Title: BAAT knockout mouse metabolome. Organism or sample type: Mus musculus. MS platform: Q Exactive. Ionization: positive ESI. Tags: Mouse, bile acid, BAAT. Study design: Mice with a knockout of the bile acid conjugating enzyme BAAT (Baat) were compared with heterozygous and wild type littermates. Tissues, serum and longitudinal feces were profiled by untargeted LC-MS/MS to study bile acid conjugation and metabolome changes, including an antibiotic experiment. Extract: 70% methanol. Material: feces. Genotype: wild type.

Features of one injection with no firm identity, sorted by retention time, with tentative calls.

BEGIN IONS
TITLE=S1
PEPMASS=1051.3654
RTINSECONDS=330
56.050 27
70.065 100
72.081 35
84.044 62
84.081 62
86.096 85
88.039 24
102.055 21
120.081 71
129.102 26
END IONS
Low-mass fragments fit 129.102 C6H13N2O+, 120.081 C8H10N+, 102.055 C4H8NO2+, 88.039 C3H6NO2+, 86.096 C5H12N+, 84.081 C5H10N+, 84.044 C4H6NO+, 72.081 C4H10N+, 70.065 C4H8N+, 56.050 C3H6N+. Commonly read as 120.081 (phenylalanine immonium), 86.096 (leucine or isoleucine immonium), 84.081 (lysine or pipecolate immonium), though other structures fit. No confident formula. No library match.

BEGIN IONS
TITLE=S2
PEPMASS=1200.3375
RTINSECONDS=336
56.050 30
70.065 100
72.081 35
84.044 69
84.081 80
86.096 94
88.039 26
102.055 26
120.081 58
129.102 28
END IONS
Low-mass fragments fit 129.102 C6H13N2O+, 120.081 C8H10N+, 102.055 C4H8NO2+, 88.039 C3H6NO2+, 86.096 C5H12N+, 84.081 C5H10N+, 84.044 C4H6NO+, 72.081 C4H10N+, 70.065 C4H8N+, 56.050 C3H6N+. Commonly read as 120.081 (phenylalanine immonium), 86.096 (leucine or isoleucine immonium), 84.081 (lysine or pipecolate immonium), though other structures fit. No confident formula. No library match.

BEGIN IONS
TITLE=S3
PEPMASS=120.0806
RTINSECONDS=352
93.070 10 C7H9+
103.054 34 C8H7+
120.081 100 C8H10N+ precursor
END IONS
Composition C8H10N+; not identified further. A better scan would help confirm this. Confidence 0.98.

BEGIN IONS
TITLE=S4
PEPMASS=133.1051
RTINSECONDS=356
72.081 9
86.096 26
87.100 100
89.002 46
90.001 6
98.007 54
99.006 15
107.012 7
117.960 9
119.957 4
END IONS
Composition C6H14NO2+; not identified further. What was isolated is the M+1 isotope of that ion.

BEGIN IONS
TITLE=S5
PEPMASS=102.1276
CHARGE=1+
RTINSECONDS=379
57.070 1 C4H9+
57.913 1
58.065 11 C3H8N+
72.081 3 C4H10N+
72.084 1
74.096 16 C4H12N+
85.980 1
94.081 1
102.128 100 C6H16N+ precursor
END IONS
Likely Triethylamine, CCN(CC)CC (C6H15N, [M+H]+). Likely class: Organonitrogen compounds. Confidence 0.77.
Chance of each structure for C6H15N [M+H]+: Triethylamine, CCN(CC)CC (0.77); other (0.23)

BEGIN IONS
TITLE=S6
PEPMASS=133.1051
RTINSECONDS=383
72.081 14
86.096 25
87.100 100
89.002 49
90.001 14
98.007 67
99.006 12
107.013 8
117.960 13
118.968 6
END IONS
Composition C6H14NO2+; not identified further. What was isolated is the M+1 isotope of that ion.

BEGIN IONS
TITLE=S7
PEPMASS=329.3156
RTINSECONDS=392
57.070 8 C4H9+
71.086 5 C5H11+
95.086 5 C7H11+
98.984 11
268.263 100 C17H34NO+
329.314 17 C19H41N2O2+ precursor
END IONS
Likely N,N-dimethyl-3-(tetradecanoylamino)propan-1-amine oxide, CCCCCCCCCCCCCC(=O)NCCC[N+](C)(C)[O-] or a close isomer (C19H40N2O2, [M+H]+). Likely class: Fatty Acyls. Confidence 0.79.
Chance of each structure for C19H40N2O2 [M+H]+: N,N-dimethyl-3-(tetradecanoylamino)propan-1-amine oxide, CCCCCCCCCCCCCC(=O)NCCC[N+](C)(C)[O-] (0.79); other (0.21)

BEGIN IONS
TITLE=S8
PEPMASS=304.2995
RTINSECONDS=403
58.065 47 C3H8N+
59.018 5
71.999 5
84.034 5
91.066 7
113.060 14
122.905 6
212.237 27 C14H30N+
304.299 100 C21H38N+ precursor
END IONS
Composition C21H38N+; not identified further. A better scan would help confirm this. Confidence 0.98.

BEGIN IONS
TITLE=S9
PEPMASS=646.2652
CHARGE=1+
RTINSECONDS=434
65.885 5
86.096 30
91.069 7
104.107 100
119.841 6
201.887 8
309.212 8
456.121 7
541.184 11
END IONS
Low-mass fragments fit 104.107 C5H14NO+, 86.096 C5H12N+. Commonly read as 104.107 (choline), 86.096 (leucine or isoleucine immonium), though other structures fit. No confident formula. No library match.

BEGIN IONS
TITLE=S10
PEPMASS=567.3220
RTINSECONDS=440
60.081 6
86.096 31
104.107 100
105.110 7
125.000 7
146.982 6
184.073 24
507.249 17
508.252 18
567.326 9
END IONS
Low-mass fragments fit 104.107 C5H14NO+, 86.096 C5H12N+, 60.081 C3H10N+. Commonly read as 104.107 (choline), though other structures fit. No confident formula. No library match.

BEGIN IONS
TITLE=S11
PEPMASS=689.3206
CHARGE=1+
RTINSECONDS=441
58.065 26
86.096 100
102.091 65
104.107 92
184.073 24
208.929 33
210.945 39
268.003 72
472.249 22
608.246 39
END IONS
Low-mass fragments fit 104.107 C5H14NO+, 102.091 C5H12NO+, 86.096 C5H12N+, 58.065 C3H8N+. Commonly read as 104.107 (choline), though other structures fit. No confident formula. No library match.

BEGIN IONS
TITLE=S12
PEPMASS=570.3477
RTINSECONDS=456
67.054 31 C5H7+
79.054 32 C6H7+
81.070 17 C6H9+
93.070 23 C7H9+
95.085 12 C7H11+
104.107 26 C5H14NO+
105.070 16 C8H9+
119.085 12 C9H11+
184.073 23 C9H12O4+•
385.273 100 C25H37O3+
END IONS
Ion formula probably C30H52NO7S+. This spectrum alone may not be enough to confirm it. Confidence 0.64.

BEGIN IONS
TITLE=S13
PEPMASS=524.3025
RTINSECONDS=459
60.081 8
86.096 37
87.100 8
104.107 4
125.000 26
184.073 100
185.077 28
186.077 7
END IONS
Low-mass fragments fit 86.096 C5H12N+, 60.081 C3H10N+. No confident formula. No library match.

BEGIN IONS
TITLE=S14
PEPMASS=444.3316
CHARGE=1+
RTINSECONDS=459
57.070 89 C4H9+
89.060 42
101.096 24 C6H13O+
121.065 51 C8H9O+
133.086 25
165.091 29 C10H13O2+
199.073 47
299.162 43
315.180 100 C16H27O6+
427.305 40 C24H43O6+
END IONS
[M+NH4]+ of C24H42O6; a weak lead is CC(C)(C)CC(C)(C)c1ccc(OCCOCCOCCOCCOCCO)cc1 or something close to it. Likely class: Benzene and substituted derivatives. Confidence 0.52.
Chance of each structure for C24H42O6 [M+NH4]+: CC(C)(C)CC(C)(C)c1ccc(OCCOCCOCCOCCOCCO)cc1 (0.35); other (0.65)

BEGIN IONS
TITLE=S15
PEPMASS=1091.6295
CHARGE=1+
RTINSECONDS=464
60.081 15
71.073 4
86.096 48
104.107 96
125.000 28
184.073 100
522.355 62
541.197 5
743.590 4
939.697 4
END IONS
Low-mass fragments fit 104.107 C5H14NO+, 86.096 C5H12N+, 60.081 C3H10N+. Commonly read as 104.107 (choline), though other structures fit. No confident formula. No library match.

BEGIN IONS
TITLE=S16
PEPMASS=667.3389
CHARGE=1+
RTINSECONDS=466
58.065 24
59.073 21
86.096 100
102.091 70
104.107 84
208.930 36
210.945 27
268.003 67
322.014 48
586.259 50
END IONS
Low-mass fragments fit 104.107 C5H14NO+, 102.091 C5H12NO+, 86.096 C5H12N+, 58.065 C3H8N+. Commonly read as 104.107 (choline), though other structures fit. No confident formula. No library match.

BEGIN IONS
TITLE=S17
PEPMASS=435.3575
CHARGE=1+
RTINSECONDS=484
67.054 14 C5H7+
79.054 11 C6H7+
81.070 14 C6H9+
86.060 100 C4H8NO+
87.044 25 C4H7O2+
95.085 9 C7H11+
104.071 35 C4H10NO2+
105.070 13 C8H9+
119.086 11 C9H11+
390.301 19 C24H40NO3+
END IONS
Tentatively the lipid FA 22:4 amide of gamma-aminobutyric acid (C26H43NO3, [M+NH4]+). Confidence 0.63.

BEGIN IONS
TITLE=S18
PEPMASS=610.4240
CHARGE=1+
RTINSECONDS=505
72.044 9 C3H6NO+
78.037 10 C2H8NS+
79.054 9 C6H7+
81.070 9 C6H9+
102.037 16 C4H8NS+
119.085 9 C9H11+
132.048 12 C5H10NOS+
149.074 36 C5H13N2OS+
435.303 100 C25H43N2O2S+
547.356 39 C31H51N2O4S+
END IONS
Ion formula probably C33H60N3O5S+. Confidence 0.86.

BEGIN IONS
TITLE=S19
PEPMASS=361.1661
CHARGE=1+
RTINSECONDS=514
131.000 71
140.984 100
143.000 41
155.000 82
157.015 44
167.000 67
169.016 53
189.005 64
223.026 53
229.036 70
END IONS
Likely nickel adduct ion: NiC17H34NOCl+. Confidence 0.69.

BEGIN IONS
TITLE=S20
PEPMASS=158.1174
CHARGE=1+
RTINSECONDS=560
56.050 53 C3H6N+
69.070 16 C5H9+
70.065 18 C4H8N+
72.081 31 C4H10N+
86.096 42 C5H12N+
87.055 58
98.096 12 C6H12N+
102.055 37 C4H8NO2+
112.112 100 C7H14N+
158.117 26 C8H16NO2+ precursor
END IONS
C8H16NO2+; most likely C8H15NO2 as [M+H]+. No structure assigned. Confidence 0.85.
Chance of each structure for C8H15NO2 [M+H]+: 2-(ethenylamino)-4-methylpentanoic acid, C=CNC(CC(C)C)C(=O)O (0.13); 2-methyl-4-(2-methylpropyl)-1,3-oxazolidin-5-one, CC(C)CC1NC(C)OC1=O (0.04); other (0.83)

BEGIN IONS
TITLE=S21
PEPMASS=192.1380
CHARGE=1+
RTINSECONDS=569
91.054 7 C7H7+ (*c1cccc(C)c1)
100.076 5 C5H10NO+ (*C(=O)N(CC)CC)
109.065 11 C7H9O+
109.076 5
110.071 6
111.079 6
119.049 100 C8H7O+ (*C(=O)c1cccc(C)c1)
146.096 11 C10H12N+
151.098 7
192.138 58 C12H18NO+ precursor
END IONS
Likely DEET, CCN(CC)C(=O)c1cccc(C)c1 (C12H17NO, [M+H]+). Likely class: Benzene and substituted derivatives. Confidence 0.71.
Chance of each structure for C12H17NO [M+H]+: DEET, CCN(CC)C(=O)c1cccc(C)c1 (0.71); N,N-diethyl-4-methylbenzamide, CCN(CC)C(=O)c1ccc(C)cc1 (0.12); other (0.17)

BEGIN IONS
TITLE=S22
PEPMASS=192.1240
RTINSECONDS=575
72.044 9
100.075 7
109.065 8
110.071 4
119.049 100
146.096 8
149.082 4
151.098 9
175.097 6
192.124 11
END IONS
Ion formula probably C9H14N5+. Another ion of the same compound would help confirm this.
